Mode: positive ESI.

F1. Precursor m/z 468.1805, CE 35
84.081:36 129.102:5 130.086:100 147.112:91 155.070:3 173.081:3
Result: Formula candidates: C17H30N3O12+ 0.64. Top candidate: [M+H]+ of C17H29N3O12. Assuming C17H30N3O12+: peaks explained: 147.112 C6H15N2O2+, 130.086 C6H12NO2+, 129.102 C6H13N2O+, 84.081 C5H10N+. It comes off at 12.8 min.

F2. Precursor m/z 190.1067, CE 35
54.061:5 56.088:5 98.060:34[C5H8NO+ (loss of C3H8O3)] 116.071:100[C5H10NO2+ (loss of C3H6O2)] 140.965:5 142.114:5 149.023:18 162.055:10 190.107:24[C8H16NO4+ precursor]
Result: The ion is C8H16NO4+. Class: Carboxylic acids and derivatives. A better scan would help confirm this. It comes off at 17.5 min.

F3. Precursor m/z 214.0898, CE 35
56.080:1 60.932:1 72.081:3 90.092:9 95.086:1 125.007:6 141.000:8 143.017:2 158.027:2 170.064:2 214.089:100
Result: Ion formula probably C7H18NO4S+. What was isolated is the M+2 isotope of that ion. It comes off at 25.0 min.

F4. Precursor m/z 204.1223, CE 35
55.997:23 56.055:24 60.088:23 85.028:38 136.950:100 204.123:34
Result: Ion formula probably C9H18NO4+. Much of the strong signal is not assigned to this ion. The spectrum may be mixed. It comes off at 14.2 min.

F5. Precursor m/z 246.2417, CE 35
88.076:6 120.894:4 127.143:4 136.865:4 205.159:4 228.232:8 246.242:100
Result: The ion is C14H32NO2+. It comes off at 23.4 min.

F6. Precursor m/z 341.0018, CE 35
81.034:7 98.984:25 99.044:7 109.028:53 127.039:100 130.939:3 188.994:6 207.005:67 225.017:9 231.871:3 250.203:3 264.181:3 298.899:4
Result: Low-mass fragments fit 81.034 C5H5O+. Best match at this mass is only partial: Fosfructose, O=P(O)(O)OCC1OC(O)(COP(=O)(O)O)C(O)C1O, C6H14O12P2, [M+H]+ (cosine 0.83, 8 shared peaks). It comes off at 11.1 min.

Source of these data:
Organism: Mus musculus
MS platform: Thermo Q Exactive Orbitrap
Preparation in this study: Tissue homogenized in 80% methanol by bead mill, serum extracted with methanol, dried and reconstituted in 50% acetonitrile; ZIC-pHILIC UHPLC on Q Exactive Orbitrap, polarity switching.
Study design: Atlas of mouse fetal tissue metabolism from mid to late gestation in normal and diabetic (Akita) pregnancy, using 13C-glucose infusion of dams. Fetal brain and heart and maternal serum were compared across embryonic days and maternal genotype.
Run details: health: normal pregnancy (euglycemic); genotype: wild type dam; time: embryonic day 15; material: fetal brain; treatment: 13C-glucose infusion of dam for 3 hours
Title: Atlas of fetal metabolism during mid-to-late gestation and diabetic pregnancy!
